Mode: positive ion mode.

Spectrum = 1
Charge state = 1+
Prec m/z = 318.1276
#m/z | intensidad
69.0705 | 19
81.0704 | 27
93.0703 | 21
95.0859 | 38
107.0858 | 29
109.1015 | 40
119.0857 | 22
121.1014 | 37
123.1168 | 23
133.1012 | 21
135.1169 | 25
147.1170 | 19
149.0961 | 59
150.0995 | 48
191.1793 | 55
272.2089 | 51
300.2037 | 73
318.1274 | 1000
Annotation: Fragments with one fitting formula: 119.0857 C9H11+, 109.1015 C8H13+, 107.0858 C8H11+, 95.0859 C7H11+, 93.0703 C7H9+, 81.0704 C6H9+. No formula scored well. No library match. Retention time: 603 s.

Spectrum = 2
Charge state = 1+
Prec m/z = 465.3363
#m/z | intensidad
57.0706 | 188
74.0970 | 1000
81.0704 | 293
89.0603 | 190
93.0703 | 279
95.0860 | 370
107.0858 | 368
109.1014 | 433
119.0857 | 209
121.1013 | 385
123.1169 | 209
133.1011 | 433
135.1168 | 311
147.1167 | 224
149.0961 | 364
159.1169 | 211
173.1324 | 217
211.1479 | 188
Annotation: Ion formula probably C31H45O3+. This ion alone may not settle the call. (p = 0.69). Retention time: 604 s.
Annotated peaks: 57.0706 C4H9+; 81.0704 C6H9+; 93.0703 C7H9+; 95.0860 C7H11+; 107.0858 C8H11+; 109.1014 C8H13+; 119.0857 C9H11+; 211.1479 C16H19+

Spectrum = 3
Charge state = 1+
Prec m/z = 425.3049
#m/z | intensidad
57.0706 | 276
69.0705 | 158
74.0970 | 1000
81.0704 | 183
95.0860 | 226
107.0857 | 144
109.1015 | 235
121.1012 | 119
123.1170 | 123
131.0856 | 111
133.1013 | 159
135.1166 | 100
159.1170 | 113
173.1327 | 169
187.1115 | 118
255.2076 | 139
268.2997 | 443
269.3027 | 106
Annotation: Ion formula probably C28H41O3+. This scan alone may not settle the call. (p = 0.84). Retention time: 599 s.
Annotated peaks: 57.0706 C4H9+; 69.0705 C5H9+; 81.0704 C6H9+; 95.0860 C7H11+; 107.0857 C8H11+; 109.1015 C8H13+; 187.1115 C13H15O+

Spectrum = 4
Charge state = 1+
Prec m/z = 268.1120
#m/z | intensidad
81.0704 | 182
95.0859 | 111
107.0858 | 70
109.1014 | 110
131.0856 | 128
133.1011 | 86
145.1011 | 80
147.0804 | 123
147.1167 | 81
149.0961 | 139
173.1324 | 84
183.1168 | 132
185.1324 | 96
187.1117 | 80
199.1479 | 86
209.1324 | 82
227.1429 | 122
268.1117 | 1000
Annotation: Fragments with one fitting formula: 147.0804 C10H11O+, 109.1014 C8H13+, 107.0858 C8H11+, 95.0859 C7H11+, 81.0704 C6H9+. No formula scored well. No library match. Retention time: 592 s.

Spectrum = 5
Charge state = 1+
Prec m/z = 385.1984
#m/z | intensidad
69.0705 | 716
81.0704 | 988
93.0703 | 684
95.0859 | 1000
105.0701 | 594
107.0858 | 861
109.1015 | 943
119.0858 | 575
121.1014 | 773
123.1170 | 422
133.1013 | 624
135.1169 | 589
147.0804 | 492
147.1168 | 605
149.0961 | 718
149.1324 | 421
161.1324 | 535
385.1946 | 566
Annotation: Fragments with one fitting formula: 161.1324 C12H17+, 149.1324 C11H17+, 147.0804 C10H11O+, 119.0858 C9H11+, 109.1015 C8H13+, 107.0858 C8H11+, 105.0701 C8H9+, 95.0859 C7H11+, 93.0703 C7H9+, 81.0704 C6H9+. No formula scored well. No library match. Retention time: 606 s.

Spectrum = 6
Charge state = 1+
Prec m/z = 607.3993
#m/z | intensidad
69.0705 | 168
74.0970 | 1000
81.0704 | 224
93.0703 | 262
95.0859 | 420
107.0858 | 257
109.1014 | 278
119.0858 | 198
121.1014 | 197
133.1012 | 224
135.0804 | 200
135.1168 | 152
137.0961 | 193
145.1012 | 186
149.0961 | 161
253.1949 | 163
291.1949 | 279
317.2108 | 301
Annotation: Fragments with one fitting formula: 137.0961 C9H13O+, 135.0804 C9H11O+, 119.0858 C9H11+, 109.1014 C8H13+, 107.0858 C8H11+, 95.0859 C7H11+, 93.0703 C7H9+, 81.0704 C6H9+, 74.0970 C4H12N+. No formula scored well. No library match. Retention time: 603 s.

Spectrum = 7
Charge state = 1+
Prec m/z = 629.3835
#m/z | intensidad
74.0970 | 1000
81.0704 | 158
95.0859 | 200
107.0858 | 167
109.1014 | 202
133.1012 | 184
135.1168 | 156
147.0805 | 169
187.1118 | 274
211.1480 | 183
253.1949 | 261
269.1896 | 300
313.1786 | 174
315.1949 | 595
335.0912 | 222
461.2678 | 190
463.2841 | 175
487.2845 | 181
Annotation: Ion formula probably C40H53O6+. This ion alone may not settle the call. (p = 0.86). Retention time: 607 s.
Annotated peaks: 81.0704 C6H9+; 95.0859 C7H11+; 107.0858 C8H11+; 109.1014 C8H13+; 147.0805 C10H11O+; 187.1118 C13H15O+; 211.1480 C16H19+; 253.1949 C19H25+; 269.1896 C19H25O+; 335.0912 C20H15O5+; 463.2841 C30H39O4+ (loss of C10H14O2); 487.2845 C32H39O4+ (loss of C8H14O2)

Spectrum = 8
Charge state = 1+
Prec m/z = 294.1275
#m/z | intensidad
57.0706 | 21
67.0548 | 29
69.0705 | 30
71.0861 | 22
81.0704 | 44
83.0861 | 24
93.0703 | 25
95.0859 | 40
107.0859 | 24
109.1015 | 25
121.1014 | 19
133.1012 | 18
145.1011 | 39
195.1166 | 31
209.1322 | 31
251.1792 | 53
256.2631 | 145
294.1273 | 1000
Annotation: Fragments with one fitting formula: 109.1015 C8H13+, 107.0859 C8H11+, 95.0859 C7H11+, 93.0703 C7H9+, 83.0861 C6H11+, 81.0704 C6H9+, 71.0861 C5H11+, 67.0548 C5H7+. No formula scored well. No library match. Retention time: 605 s.

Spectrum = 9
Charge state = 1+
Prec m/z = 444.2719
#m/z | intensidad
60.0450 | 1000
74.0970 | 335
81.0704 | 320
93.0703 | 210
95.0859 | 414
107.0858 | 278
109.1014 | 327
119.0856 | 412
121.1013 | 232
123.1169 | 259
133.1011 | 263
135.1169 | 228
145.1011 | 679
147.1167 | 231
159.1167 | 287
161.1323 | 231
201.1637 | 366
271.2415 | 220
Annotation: Ion formula probably C24H39NNaO5+. This ion alone may not settle the call. (p = 0.53). Retention time: 595 s.
Annotated peaks: 60.0450 C2H6NO+; 74.0970 C4H12N+; 81.0704 C6H9+; 93.0703 C7H9+; 95.0859 C7H11+; 107.0858 C8H11+; 109.1014 C8H13+; 119.0856 C9H11+; 161.1323 C12H17+; 201.1637 C15H21+; 271.2415 C20H31+ (loss of C4H8NNaO5)

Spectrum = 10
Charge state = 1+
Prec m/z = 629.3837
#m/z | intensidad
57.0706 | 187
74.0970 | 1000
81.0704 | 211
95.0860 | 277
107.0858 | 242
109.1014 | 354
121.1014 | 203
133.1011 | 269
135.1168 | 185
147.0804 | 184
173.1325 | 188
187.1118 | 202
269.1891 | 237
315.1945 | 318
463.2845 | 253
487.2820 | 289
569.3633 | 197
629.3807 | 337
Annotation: Composition C40H53O6+; not identified further. This ion alone may not settle the call. (p = 0.93). Retention time: 596 s.
Annotated peaks: 57.0706 C4H9+; 81.0704 C6H9+; 95.0860 C7H11+; 107.0858 C8H11+; 109.1014 C8H13+; 147.0804 C10H11O+; 187.1118 C13H15O+; 463.2845 C30H39O4+ (loss of C10H14O2); 569.3633 C38H49O4+ (loss of C2H4O2); 629.3807 C40H53O6+ (precursor)

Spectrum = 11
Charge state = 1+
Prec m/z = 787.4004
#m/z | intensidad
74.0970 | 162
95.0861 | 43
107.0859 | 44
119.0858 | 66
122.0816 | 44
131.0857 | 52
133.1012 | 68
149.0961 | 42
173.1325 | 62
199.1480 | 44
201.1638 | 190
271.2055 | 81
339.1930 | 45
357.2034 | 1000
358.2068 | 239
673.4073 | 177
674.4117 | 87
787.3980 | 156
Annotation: Fragments with one fitting formula: 119.0858 C9H11+. No formula scored well. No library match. Retention time: 601 s.

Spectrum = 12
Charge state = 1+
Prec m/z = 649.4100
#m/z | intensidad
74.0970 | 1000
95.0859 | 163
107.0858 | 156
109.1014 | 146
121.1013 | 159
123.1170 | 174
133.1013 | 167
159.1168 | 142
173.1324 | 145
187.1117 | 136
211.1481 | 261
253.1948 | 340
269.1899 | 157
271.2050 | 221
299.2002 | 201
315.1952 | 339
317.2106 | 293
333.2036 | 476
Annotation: Fragments with one fitting formula: 109.1014 C8H13+, 107.0858 C8H11+, 95.0859 C7H11+, 74.0970 C4H12N+. No formula scored well. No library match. Retention time: 602 s.

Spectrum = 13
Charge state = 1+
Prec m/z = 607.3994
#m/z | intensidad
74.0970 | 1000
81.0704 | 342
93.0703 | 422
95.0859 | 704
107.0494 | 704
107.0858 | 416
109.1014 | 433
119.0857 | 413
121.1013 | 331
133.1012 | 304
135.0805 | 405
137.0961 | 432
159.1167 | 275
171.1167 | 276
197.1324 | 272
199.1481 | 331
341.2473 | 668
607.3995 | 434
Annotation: Fragments with one fitting formula: 171.1167 C13H15+, 137.0961 C9H13O+, 135.0805 C9H11O+, 119.0857 C9H11+, 109.1014 C8H13+, 107.0858 C8H11+, 107.0494 C7H7O+, 95.0859 C7H11+, 93.0703 C7H9+, 81.0704 C6H9+, 74.0970 C4H12N+. No formula scored well. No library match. Retention time: 591 s.

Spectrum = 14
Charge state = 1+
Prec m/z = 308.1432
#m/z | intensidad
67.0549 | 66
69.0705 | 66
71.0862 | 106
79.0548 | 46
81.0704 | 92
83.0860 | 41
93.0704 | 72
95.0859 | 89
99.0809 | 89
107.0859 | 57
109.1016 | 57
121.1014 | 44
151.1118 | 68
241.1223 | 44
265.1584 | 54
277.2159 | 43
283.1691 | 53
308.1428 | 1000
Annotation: Fragments with one fitting formula: 151.1118 C10H15O+, 109.1016 C8H13+, 107.0859 C8H11+, 99.0809 C6H11O+, 95.0859 C7H11+, 93.0704 C7H9+, 83.0860 C6H11+, 81.0704 C6H9+, 79.0548 C6H7+. No formula scored well. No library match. Retention time: 598 s.

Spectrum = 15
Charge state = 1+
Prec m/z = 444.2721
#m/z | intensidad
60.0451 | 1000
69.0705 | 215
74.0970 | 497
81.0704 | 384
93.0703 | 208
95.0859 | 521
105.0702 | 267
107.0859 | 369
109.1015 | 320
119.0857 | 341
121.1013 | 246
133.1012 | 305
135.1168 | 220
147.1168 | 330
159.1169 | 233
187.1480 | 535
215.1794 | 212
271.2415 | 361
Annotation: Ion formula probably C24H39NNaO5+. This ion alone may not settle the call. (p = 0.87). Retention time: 602 s.
Annotated peaks: 60.0451 C2H6NO+; 69.0705 C5H9+; 74.0970 C4H12N+; 81.0704 C6H9+; 93.0703 C7H9+; 95.0859 C7H11+; 105.0702 C8H9+; 107.0859 C8H11+; 109.1015 C8H13+; 119.0857 C9H11+; 187.1480 C14H19+; 215.1794 C16H23+; 271.2415 C20H31+ (loss of C4H8NNaO5)

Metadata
Source given for the study: environmental samples
Acquired on: Q Exactive HF
Preparation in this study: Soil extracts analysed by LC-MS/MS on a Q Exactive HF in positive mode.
Method: positive mode LC-MS/MS, Q Exactive HF
Material: forest soil
Setting: forest
Study: Tuebingen Forest Soil Meta-Metabolome
